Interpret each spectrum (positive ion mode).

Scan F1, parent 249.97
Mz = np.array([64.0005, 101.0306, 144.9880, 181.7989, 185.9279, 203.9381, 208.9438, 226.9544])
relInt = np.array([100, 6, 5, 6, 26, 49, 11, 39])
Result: Likely inorganic or metal-containing ion. Estimated probability 0.65. tR 2.7 min.

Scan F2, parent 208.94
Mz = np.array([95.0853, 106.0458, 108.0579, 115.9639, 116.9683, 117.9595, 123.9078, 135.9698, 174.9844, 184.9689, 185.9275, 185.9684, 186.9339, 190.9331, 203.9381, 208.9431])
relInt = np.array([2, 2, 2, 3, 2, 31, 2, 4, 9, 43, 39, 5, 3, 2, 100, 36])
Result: Likely inorganic or metal-containing ion. Estimated probability 0.80. tR 4.0 min.

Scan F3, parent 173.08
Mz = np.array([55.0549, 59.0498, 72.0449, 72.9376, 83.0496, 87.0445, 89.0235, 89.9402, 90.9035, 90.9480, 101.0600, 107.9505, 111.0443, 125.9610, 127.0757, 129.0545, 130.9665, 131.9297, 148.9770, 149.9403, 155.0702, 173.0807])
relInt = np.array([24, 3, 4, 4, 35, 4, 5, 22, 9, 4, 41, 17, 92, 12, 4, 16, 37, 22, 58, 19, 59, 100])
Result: By mass alone: 155.0702 C8H11O3+, 129.0545 C6H9O3+, 111.0443 C6H7O2+, 101.0600 C5H9O2+, 89.0235 C3H5O3+, 83.0496 C5H7O+. No formula scored well. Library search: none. tR 2.1 min.

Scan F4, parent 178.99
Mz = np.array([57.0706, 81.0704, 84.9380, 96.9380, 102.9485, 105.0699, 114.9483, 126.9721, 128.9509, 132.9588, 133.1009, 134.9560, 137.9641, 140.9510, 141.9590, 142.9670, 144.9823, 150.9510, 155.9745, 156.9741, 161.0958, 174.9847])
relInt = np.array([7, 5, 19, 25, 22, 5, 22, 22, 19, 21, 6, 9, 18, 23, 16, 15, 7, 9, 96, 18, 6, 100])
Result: Likely inorganic or metal-containing ion. Estimated probability 0.80. tR 4.1 min.

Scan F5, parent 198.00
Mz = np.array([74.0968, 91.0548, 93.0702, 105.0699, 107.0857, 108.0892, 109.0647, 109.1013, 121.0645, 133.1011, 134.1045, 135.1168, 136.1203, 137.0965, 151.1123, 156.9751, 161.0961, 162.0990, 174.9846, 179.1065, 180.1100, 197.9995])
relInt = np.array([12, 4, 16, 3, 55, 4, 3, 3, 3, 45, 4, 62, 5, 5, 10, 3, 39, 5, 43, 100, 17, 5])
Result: No formula scored well. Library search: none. tR 2.1 min.

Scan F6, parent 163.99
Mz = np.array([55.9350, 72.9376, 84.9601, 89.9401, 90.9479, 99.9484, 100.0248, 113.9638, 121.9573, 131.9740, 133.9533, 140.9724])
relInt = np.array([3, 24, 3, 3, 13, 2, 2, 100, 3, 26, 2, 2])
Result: Likely inorganic or metal-containing ion. Estimated probability 0.80. tR 4.8 min.

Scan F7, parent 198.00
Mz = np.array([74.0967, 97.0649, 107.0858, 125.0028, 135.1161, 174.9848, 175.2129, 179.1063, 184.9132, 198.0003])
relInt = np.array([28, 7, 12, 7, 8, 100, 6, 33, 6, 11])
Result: No formula scored well. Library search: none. tR 2.8 min.

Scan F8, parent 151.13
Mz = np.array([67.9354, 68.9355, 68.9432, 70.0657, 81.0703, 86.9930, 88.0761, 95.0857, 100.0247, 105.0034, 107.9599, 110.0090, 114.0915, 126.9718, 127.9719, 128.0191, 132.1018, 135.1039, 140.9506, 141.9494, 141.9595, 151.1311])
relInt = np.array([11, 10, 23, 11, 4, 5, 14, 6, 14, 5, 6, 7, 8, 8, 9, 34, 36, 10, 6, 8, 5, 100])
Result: No formula scored well. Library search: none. tR 4.4 min.

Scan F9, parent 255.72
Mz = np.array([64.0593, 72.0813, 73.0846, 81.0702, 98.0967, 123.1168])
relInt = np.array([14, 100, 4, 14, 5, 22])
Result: No formula scored well. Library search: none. tR 2.8 min.

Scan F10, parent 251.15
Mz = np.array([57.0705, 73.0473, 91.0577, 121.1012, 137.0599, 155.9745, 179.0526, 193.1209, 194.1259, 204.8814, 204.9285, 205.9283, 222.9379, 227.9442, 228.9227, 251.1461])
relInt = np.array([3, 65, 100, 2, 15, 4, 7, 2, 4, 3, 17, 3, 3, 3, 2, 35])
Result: Likely metal adduct ion. Estimated probability 0.86. tR 5.6 min.

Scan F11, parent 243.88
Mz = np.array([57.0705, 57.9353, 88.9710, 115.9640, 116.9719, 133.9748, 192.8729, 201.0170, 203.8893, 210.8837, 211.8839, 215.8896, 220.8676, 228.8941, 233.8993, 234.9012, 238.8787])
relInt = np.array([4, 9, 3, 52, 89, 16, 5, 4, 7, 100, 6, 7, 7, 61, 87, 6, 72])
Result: Likely inorganic or metal-containing ion. Estimated probability 0.80. tR 6.4 min.

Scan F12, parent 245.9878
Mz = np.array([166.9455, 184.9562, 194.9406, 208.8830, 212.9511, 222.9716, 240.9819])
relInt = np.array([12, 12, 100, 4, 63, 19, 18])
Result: Likely inorganic or metal-containing ion. Estimated probability 0.80. tR 2.6 min.

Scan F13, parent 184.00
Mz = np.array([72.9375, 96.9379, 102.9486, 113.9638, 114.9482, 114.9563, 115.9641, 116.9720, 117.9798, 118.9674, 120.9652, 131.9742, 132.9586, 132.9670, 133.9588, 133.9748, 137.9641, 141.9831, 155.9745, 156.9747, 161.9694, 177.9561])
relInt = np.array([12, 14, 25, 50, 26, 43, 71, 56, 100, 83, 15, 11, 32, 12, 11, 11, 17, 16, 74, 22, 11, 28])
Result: Likely inorganic or metal-containing ion. Estimated probability 0.80. tR 6.2 min.

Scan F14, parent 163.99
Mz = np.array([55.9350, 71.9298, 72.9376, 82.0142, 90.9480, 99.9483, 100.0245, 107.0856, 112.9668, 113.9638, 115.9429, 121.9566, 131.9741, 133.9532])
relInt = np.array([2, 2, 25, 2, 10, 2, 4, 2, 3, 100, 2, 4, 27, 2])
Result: Likely inorganic or metal-containing ion. Estimated probability 0.80. tR 5.8 min.

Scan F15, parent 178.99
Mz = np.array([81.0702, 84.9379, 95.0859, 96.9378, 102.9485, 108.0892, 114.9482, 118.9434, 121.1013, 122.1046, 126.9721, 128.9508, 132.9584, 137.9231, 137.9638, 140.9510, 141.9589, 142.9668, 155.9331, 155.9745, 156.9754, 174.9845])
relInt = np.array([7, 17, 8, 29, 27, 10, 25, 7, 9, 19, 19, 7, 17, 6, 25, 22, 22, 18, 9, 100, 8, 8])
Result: Likely inorganic or metal-containing ion. Estimated probability 0.80. tR 5.9 min.

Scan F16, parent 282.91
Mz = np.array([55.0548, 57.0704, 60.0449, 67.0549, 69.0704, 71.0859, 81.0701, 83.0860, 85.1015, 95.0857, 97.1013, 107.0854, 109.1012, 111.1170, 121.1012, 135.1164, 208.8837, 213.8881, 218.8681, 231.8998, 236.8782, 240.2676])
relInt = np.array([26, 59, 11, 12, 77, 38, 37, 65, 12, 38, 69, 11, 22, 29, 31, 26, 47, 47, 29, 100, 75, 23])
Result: By mass alone: 81.0701 C6H9+, 71.0859 C5H11+, 69.0704 C5H9+, 60.0449 C2H6NO+, 57.0704 C4H9+, 55.0548 C4H7+. No formula scored well. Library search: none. tR 6.4 min.

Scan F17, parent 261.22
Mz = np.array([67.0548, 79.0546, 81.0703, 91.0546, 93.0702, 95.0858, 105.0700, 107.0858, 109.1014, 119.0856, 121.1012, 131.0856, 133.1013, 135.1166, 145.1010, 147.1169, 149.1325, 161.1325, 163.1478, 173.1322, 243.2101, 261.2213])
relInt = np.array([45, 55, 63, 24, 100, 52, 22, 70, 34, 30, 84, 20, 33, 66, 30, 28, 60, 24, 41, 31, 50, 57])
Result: By mass alone: 161.1325 C12H17+, 149.1325 C11H17+, 147.1169 C11H15+, 145.1010 C11H13+, 135.1166 C10H15+, 133.1013 C10H13+, 131.0856 C10H11+, 121.1012 C9H13+, 119.0856 C9H11+, 109.1014 C8H13+, 107.0858 C8H11+, 105.0700 C8H9+, 95.0858 C7H11+, 93.0702 C7H9+, 91.0546 C7H7+, 81.0703 C6H9+, 79.0546 C6H7+, 67.0548 C5H7+. No formula scored well. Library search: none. tR 5.2 min.

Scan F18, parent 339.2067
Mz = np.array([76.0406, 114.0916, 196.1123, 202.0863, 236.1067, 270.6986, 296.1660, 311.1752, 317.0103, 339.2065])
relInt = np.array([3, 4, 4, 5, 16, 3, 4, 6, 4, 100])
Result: By mass alone: 114.0916 C6H12NO+. No formula scored well. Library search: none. tR 3.1 min.

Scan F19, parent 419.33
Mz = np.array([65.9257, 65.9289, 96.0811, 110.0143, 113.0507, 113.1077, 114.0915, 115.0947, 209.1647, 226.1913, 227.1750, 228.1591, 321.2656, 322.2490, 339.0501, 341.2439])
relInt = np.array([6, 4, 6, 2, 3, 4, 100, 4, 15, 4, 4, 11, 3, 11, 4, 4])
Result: By mass alone: 114.0915 C6H12NO+, 96.0811 C6H10N+. No formula scored well. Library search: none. tR 2.4 min.

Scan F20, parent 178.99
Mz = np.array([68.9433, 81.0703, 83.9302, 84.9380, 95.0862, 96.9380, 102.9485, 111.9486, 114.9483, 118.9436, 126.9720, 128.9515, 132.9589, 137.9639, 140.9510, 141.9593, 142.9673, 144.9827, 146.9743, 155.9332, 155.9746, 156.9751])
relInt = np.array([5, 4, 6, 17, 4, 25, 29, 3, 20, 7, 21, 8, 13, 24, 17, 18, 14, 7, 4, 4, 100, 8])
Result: Likely inorganic or metal-containing ion. Estimated probability 0.80. tR 6.8 min.

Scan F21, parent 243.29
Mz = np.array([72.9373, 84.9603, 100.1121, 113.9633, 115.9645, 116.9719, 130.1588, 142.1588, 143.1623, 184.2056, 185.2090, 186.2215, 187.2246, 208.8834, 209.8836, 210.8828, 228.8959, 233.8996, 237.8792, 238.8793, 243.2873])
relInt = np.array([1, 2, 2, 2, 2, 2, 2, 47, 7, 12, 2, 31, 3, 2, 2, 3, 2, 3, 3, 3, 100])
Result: No formula scored well. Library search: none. tR 3.7 min.

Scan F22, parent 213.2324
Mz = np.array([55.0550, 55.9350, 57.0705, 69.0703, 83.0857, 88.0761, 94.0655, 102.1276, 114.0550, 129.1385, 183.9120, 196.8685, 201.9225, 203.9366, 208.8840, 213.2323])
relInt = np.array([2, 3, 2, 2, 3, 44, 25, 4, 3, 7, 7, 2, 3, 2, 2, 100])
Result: By mass alone: 129.1385 C7H17N2+, 102.1276 C6H16N+, 83.0857 C6H11+. No formula scored well. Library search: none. tR 3.8 min.

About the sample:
Organism or sample type: Euphorbiaceae
Instrument: Q-Exactive Plus
Preparation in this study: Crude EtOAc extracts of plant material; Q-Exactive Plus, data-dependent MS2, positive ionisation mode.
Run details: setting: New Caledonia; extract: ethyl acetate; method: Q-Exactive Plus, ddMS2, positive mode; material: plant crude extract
Title: New Caledonian Euphorbiaceae part1
